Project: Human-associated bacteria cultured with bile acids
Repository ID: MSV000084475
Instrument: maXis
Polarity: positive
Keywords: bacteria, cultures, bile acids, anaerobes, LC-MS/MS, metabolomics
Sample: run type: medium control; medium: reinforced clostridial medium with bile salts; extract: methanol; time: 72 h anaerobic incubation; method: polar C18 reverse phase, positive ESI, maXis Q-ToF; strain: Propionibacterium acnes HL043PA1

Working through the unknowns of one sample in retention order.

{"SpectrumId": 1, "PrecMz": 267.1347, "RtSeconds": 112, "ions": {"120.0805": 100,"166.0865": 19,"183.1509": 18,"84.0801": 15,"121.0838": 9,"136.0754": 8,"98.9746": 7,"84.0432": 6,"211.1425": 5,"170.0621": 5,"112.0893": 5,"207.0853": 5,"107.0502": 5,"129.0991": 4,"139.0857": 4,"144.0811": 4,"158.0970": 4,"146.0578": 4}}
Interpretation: Best ion formula, uncertain: C13H19N2O4+. Likely class: Carboxylic acids and derivatives. Confidence 0.55.
Candidates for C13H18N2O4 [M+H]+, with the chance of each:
  H-Thr-Phe-OH, CC(O)C(N)C(=O)NC(Cc1ccccc1)C(=O)O 14%
  other 86%
Peaks:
  m/z 84.0801 C5H10N+
  m/z 120.0805 C8H10N+
  m/z 136.0754 C8H10NO+
  m/z 139.0857 C7H11N2O+
  m/z 144.0811 C10H10N+
  m/z 158.0970 C11H12N+
  m/z 166.0865 C9H12NO2+

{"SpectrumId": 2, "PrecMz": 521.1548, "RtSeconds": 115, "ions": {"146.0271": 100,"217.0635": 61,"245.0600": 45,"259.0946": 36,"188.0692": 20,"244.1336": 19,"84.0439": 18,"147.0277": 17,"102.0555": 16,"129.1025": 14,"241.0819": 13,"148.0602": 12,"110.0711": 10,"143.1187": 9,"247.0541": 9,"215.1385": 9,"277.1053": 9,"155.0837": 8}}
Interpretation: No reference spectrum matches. No confident formula. Fragments with one fitting formula: 143.1187 C7H15N2O+, 129.1025 C6H13N2O+, 102.0555 C4H8NO2+, 84.0439 C4H6NO+. Often a marker: 84.0439 (glutamate or glutamine fragment); isomers are possible.

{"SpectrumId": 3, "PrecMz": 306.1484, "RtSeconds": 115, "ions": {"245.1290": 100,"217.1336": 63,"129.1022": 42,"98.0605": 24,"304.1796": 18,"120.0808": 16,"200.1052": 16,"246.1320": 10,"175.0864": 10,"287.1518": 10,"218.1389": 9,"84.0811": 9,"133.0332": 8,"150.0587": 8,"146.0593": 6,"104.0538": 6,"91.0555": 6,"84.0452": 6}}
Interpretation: Best ion formula, uncertain: C12H24N3O4S+. A better scan would help confirm this.

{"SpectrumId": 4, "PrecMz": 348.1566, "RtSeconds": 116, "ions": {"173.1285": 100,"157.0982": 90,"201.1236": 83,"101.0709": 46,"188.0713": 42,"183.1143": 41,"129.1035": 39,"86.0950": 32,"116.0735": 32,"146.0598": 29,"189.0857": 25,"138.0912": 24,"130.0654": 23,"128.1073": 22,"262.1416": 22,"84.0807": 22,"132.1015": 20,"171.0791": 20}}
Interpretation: Best ion formula, uncertain: C14H26N3O5S+. Confidence 0.59.
Candidates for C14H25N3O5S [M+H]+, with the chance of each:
  Thr-Met-Pro, CSCCC(NC(=O)C(N)C(C)O)C(=O)N1CCCC1C(=O)O 14%
  other 86%
Peaks:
  m/z 84.0807 C5H10N+
  m/z 101.0709 C4H9N2O+
  m/z 128.1073 C7H14NO+
  m/z 130.0654 C9H8N+
  m/z 132.1015 C6H14NO2+
  m/z 138.0912 C8H12NO+
  m/z 146.0598 C9H8NO+
  m/z 171.0791 C10H9N3+•
  m/z 173.1285 C8H17N2O2+
  m/z 188.0713 C11H10NO2+
  m/z 201.1236 C9H17N2O3+

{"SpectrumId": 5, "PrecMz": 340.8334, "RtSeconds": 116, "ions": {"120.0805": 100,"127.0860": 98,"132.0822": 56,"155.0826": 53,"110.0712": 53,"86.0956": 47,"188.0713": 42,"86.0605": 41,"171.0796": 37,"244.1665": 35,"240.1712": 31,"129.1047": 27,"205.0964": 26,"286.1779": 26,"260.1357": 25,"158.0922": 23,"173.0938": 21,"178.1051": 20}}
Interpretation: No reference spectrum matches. No confident formula. Fragments with one fitting formula: 120.0805 C8H10N+, 86.0956 C5H12N+, 86.0605 C4H8NO+. Often a marker: 120.0805 (phenylalanine immonium), 86.0956 (leucine or isoleucine immonium); isomers are possible.

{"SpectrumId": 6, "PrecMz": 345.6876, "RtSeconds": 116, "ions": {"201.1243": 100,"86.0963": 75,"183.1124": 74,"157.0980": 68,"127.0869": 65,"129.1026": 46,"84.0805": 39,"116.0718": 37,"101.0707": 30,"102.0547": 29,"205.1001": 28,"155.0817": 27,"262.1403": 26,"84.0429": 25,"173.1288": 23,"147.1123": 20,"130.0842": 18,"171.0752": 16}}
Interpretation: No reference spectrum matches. No confident formula. Fragments with one fitting formula: 129.1026 C6H13N2O+, 127.0869 C6H11N2O+, 102.0547 C4H8NO2+, 101.0707 C4H9N2O+, 86.0963 C5H12N+, 84.0805 C5H10N+. Often a marker: 86.0963 (leucine or isoleucine immonium), 84.0805 (lysine or pipecolate immonium); isomers are possible.

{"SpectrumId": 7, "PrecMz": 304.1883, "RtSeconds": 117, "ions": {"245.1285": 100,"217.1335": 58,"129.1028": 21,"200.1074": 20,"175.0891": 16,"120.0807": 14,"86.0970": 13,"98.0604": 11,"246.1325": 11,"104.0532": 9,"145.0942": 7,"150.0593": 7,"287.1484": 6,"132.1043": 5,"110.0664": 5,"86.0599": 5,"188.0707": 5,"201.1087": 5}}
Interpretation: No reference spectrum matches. No confident formula. Fragments with one fitting formula: 129.1028 C6H13N2O+, 120.0807 C8H10N+, 98.0604 C5H8NO+, 86.0970 C5H12N+, 86.0599 C4H8NO+.

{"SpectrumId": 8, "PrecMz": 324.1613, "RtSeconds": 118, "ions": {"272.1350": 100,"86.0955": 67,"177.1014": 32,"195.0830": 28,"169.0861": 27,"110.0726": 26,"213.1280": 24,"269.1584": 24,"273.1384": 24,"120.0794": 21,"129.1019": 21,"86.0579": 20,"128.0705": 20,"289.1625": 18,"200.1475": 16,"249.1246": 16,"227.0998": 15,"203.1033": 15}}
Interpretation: Best ion formula, uncertain: C20H22NO3+. A better scan would help confirm this. Much of the strong signal is not assigned to this ion.

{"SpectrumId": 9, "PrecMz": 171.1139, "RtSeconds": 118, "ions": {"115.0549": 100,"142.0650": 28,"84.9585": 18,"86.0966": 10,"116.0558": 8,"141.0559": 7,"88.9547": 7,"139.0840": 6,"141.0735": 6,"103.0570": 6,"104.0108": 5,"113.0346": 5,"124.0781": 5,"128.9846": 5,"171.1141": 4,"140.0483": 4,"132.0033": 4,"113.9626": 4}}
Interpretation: Best ion formula, uncertain: C8H15N2O2+. Much of the strong signal is not assigned to this ion.

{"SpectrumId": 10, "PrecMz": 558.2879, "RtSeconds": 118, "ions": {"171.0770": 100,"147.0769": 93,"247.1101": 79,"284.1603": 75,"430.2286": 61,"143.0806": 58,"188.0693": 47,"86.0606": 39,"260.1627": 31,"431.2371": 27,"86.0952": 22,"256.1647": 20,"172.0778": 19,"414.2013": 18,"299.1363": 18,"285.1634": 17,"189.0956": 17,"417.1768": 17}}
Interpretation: C23H40N7O9+; most likely C23H39N7O9 as [M+H]+. No structure assigned. A better scan would help confirm this. Confidence 0.70.
Peaks:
  m/z 86.0606 C4H8NO+
  m/z 143.0806 C6H11N2O2+
  m/z 147.0769 C5H11N2O3+
  m/z 171.0770 C7H11N2O3+
  m/z 188.0693 C9H8N4O+•
  m/z 247.1101 C16H13N3+•
  m/z 256.1647 C12H22N3O3+
  m/z 260.1627 C12H18N7+
  m/z 417.1768 C20H25N4O6+
  m/z 430.2286 C18H32N5O7+

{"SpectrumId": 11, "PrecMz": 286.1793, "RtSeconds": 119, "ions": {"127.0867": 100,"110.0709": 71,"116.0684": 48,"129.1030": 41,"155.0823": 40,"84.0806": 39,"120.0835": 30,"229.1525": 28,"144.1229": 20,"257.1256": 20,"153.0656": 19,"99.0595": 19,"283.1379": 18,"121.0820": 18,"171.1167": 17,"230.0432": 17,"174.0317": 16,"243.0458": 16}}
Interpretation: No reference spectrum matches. No confident formula. Fragments with one fitting formula: 171.1167 C13H15+, 110.0709 C5H8N3+, 84.0806 C5H10N+. Often a marker: 110.0709 (histidine immonium), 84.0806 (lysine or pipecolate immonium); isomers are possible.

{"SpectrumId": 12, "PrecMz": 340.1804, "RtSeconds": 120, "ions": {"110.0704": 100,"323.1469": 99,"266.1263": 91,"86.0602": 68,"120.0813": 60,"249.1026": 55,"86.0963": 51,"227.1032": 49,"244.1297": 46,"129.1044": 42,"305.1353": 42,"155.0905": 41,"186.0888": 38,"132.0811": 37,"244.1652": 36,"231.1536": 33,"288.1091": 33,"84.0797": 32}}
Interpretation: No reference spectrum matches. No confident formula. Fragments with one fitting formula: 132.0811 C9H10N+, 120.0813 C8H10N+, 110.0704 C5H8N3+, 86.0963 C5H12N+, 86.0602 C4H8NO+. Often a marker: 120.0813 (phenylalanine immonium), 110.0704 (histidine immonium), 86.0963 (leucine or isoleucine immonium); isomers are possible.

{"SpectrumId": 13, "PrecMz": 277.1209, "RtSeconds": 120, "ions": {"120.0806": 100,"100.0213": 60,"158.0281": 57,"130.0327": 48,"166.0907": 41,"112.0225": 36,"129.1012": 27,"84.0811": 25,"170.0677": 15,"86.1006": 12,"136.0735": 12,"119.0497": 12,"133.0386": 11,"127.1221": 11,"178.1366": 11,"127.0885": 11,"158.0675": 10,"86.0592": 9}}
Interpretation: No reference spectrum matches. No confident formula. Fragments with one fitting formula: 127.1221 C7H15N2+, 120.0806 C8H10N+, 86.0592 C4H8NO+, 84.0811 C5H10N+. Often a marker: 120.0806 (phenylalanine immonium), 84.0811 (lysine or pipecolate immonium); isomers are possible.

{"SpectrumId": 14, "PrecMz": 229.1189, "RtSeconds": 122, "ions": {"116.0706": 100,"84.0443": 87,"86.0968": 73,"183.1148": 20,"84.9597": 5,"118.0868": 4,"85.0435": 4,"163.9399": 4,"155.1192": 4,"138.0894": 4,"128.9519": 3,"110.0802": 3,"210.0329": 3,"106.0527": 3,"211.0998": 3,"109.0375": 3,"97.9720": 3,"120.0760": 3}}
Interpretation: C10H17N2O4+; most likely C10H16N2O4 as [M+H]+. No structure assigned. Likely class: Carboxylic acids and derivatives. Confidence 0.76.
Peaks:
  m/z 84.0443 C4H6NO+
  m/z 86.0968 C5H12N+
  m/z 116.0706 C5H10NO2+
  m/z 118.0868 C5H12NO2+

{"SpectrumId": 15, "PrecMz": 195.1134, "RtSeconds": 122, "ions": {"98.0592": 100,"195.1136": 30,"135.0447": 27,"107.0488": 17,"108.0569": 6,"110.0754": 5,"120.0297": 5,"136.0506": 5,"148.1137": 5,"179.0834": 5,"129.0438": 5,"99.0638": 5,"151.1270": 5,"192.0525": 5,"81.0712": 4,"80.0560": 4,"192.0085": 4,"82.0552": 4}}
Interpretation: Composition C10H15N2O2+; not identified further. A better scan would help confirm this. Confidence 0.92.
Peaks:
  m/z 98.0592 C5H8NO+ loss of C5H7NO
  m/z 107.0488 C7H7O+ loss of C3H8N2O
  m/z 129.0438 C8H5N2+ loss of C2H10O2
  m/z 135.0447 C8H7O2+ loss of C2H8N2
  m/z 195.1136 C10H15N2O2+ precursor

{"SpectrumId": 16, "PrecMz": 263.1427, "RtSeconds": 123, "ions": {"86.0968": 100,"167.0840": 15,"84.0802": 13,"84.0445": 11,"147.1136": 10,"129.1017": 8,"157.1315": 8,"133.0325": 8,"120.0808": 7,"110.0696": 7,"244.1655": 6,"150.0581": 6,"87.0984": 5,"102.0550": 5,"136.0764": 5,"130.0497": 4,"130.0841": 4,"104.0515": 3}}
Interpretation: [M+H]+ of C11H22N2O3S; a weak lead is H-Ile-Met-OH, CCC(C)C(N)C(=O)NC(CCSC)C(=O)O or something close to it. Likely class: Carboxylic acids and derivatives. Confidence 0.64.
Candidates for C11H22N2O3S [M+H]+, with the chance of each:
  Leu-met, CSCCC(NC(=O)C(N)CC(C)C)C(=O)O 17%
  H-Ile-Met-OH, CCC(C)C(N)C(=O)NC(CCSC)C(=O)O 6%
  other 77%
Peaks:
  m/z 84.0445 C4H6NO+
  m/z 84.0802 C5H10N+
  m/z 86.0968 C5H12N+
  m/z 102.0550 C4H8NO2+
  m/z 120.0808 C8H10N+
  m/z 129.1017 C6H13N2O+
  m/z 130.0497 C5H8NO3+
  m/z 133.0325 C5H9O2S+
  m/z 136.0764 C8H10NO+
  m/z 147.1136 C6H15N2O2+
  m/z 150.0581 C5H12NO2S+
  m/z 167.0840 C5H15N2O2S+ loss of C6H8O

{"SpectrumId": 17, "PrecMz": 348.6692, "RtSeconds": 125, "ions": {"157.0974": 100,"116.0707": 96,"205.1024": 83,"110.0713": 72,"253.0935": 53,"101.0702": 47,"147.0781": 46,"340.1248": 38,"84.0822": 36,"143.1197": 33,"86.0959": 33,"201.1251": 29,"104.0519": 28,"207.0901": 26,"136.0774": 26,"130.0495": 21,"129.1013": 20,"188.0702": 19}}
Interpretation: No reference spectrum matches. No confident formula. Fragments with one fitting formula: 130.0495 C5H8NO3+, 116.0707 C5H10NO2+, 101.0702 C4H9N2O+, 86.0959 C5H12N+. Often a marker: 86.0959 (leucine or isoleucine immonium); isomers are possible.

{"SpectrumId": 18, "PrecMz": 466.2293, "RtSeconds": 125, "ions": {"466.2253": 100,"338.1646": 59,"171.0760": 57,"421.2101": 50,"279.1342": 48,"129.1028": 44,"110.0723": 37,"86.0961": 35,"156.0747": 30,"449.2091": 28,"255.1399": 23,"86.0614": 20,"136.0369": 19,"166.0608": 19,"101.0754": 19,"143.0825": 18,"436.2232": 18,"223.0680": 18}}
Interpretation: Best ion formula, uncertain: C19H33N5NaO7+. This ion alone may not settle the call. Confidence 0.73.
Peaks:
  m/z 86.0961 C5H12N+
  m/z 129.1028 C6H13N2O+
  m/z 136.0369 C5H7NNaO2+
  m/z 156.0747 C4H11N3NaO2+
  m/z 166.0608 C7H8N3O2+
  m/z 171.0760 C7H11N2O3+
  m/z 338.1646 C9H25N5NaO7+
  m/z 466.2253 C19H33N5NaO7+ precursor

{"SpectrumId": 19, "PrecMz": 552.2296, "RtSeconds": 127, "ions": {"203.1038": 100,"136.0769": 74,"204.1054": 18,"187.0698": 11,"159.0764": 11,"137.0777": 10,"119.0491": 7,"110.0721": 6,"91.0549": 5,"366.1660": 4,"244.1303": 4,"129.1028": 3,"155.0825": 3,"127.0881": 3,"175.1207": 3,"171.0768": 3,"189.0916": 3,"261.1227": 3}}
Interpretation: [M+H]+ of C24H33N5O10; a weak lead is CC(NC(=O)C(N)CC(=O)O)C(=O)NC(Cc1ccc(O)cc1)C(=O)N1CCCC1C(=O)NC(CO)C(=O)O or something close to it. Likely class: Polypeptides. Confidence 0.53.
Candidates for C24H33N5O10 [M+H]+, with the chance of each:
  CC(NC(=O)C(N)CC(=O)O)C(=O)NC(Cc1ccc(O)cc1)C(=O)N1CCCC1C(=O)NC(CO)C(=O)O 53%
  other 47%
Peaks:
  m/z 91.0549 C7H7+
  m/z 110.0721 C5H8N3+
  m/z 119.0491 C8H7O+
  m/z 159.0764 C6H11N2O3+
  m/z 187.0698 C5H9N5O3+•
  m/z 203.1038 C8H15N2O4+
  m/z 366.1660 C17H24N3O6+

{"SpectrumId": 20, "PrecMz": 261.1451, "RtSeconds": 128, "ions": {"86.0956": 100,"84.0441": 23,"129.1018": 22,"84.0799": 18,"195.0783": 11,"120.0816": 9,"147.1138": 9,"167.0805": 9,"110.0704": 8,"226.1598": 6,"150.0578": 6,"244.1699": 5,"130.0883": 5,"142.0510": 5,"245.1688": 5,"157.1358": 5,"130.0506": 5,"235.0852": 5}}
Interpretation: Likely gamma-Glutamylleucine, CC(C)CC(NC(=O)CCC(N)C(=O)O)C(=O)O or a close isomer (C11H20N2O5, [M+H]+). Likely class: Carboxylic acids and derivatives. Confidence 0.75.
Candidates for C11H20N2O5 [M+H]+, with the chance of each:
  gamma-Glutamylleucine, CC(C)CC(NC(=O)CCC(N)C(=O)O)C(=O)O 42%
  gamma-Glu-Ile, CCC(C)C(NC(=O)CCC(N)C(=O)O)C(=O)O 11%
  other 47%
Peaks:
  m/z 84.0441 C4H6NO+
  m/z 84.0799 C5H10N+
  m/z 86.0956 C5H12N+
  m/z 120.0816 C8H10N+
  m/z 129.1018 C6H13N2O+
  m/z 130.0506 C5H8NO3+
  m/z 167.0805 C8H11N2O2+ loss of C3H10O3

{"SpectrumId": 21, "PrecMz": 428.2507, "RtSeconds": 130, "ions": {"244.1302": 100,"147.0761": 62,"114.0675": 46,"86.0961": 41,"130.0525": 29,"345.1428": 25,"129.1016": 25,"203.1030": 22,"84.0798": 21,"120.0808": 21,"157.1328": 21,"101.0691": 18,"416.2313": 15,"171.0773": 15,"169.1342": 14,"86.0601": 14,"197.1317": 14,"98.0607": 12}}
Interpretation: C19H34N5O6+; most likely C19H33N5O6 as [M+H]+. No structure assigned. Likely class: Polypeptides. A better scan would help confirm this. Confidence 0.89.
Candidates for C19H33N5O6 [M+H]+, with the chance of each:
  CCC(C)C(NC(=O)C(C)N)C(=O)N1CCCC1C(=O)NC(CCC(N)=O)C(=O)O (in silico) 11%
  CC(C)CC(NC(=O)C(C)N)C(=O)N1CCCC1C(=O)NC(CCC(N)=O)C(=O)O (in silico) 7%
  other 82%
Peaks:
  m/z 84.0798 C5H10N+
  m/z 86.0601 C4H8NO+
  m/z 86.0961 C5H12N+
  m/z 98.0607 C5H8NO+
  m/z 120.0808 C8H10N+
  m/z 129.1016 C6H13N2O+
  m/z 130.0525 C8H6N2+•
  m/z 147.0761 C5H11N2O3+
  m/z 157.1328 C8H17N2O+
  m/z 169.1342 C9H17N2O+
  m/z 171.0773 C7H11N2O3+
  m/z 197.1317 C15H17+
  m/z 203.1030 C8H15N2O4+

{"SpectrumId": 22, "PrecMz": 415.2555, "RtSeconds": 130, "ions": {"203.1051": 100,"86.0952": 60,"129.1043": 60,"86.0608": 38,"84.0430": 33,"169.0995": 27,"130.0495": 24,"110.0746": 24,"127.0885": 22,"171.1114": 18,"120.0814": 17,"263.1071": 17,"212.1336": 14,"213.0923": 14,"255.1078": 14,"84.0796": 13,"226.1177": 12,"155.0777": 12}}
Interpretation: Best ion formula, uncertain: C19H35N4O6+.

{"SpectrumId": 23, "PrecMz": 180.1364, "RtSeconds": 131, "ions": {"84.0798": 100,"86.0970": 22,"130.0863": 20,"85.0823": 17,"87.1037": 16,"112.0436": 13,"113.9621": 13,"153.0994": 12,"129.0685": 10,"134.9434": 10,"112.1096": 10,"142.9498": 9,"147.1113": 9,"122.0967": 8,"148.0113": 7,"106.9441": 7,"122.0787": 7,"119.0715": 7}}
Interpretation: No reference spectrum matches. No confident formula. Fragments with one fitting formula: 122.0967 C8H12N+, 86.0970 C5H12N+, 84.0798 C5H10N+. Often a marker: 86.0970 (leucine or isoleucine immonium), 84.0798 (lysine or pipecolate immonium); isomers are possible.

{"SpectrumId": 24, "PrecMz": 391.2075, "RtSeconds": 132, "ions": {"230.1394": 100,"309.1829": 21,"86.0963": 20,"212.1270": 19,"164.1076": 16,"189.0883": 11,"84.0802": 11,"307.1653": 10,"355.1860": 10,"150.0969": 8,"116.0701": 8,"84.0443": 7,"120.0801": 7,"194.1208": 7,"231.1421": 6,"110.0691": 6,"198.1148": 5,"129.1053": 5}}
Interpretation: C17H31N2O8+; most likely C17H30N2O8 as [M+H]+. No structure assigned. Likely class: Carboxylic acids and derivatives. A better scan would help confirm this. Confidence 0.87.
Candidates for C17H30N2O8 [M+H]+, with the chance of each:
  CC(C)CC(NCC(=O)C(O)C(O)C(O)CO)C(=O)N1CCCC1C(=O)O (in silico) 16%
  other 84%
Peaks:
  m/z 84.0443 C4H6NO+
  m/z 84.0802 C5H10N+
  m/z 86.0963 C5H12N+
  m/z 116.0701 C5H10NO2+
  m/z 120.0801 C8H10N+
  m/z 164.1076 C10H14NO+
  m/z 212.1270 C11H18NO3+
  m/z 230.1394 C11H20NO4+
  m/z 307.1653 C16H23N2O4+ loss of CH8O4
  m/z 355.1860 C17H27N2O6+ loss of 2 H2O

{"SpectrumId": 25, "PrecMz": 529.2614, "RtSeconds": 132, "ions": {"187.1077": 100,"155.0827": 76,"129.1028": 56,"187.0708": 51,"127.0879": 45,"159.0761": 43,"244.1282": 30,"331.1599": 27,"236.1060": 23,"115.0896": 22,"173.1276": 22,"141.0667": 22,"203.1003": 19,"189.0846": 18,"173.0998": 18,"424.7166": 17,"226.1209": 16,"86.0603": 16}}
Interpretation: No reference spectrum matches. No confident formula. Fragments with one fitting formula: 159.0761 C6H11N2O3+, 129.1028 C6H13N2O+, 86.0603 C4H8NO+.
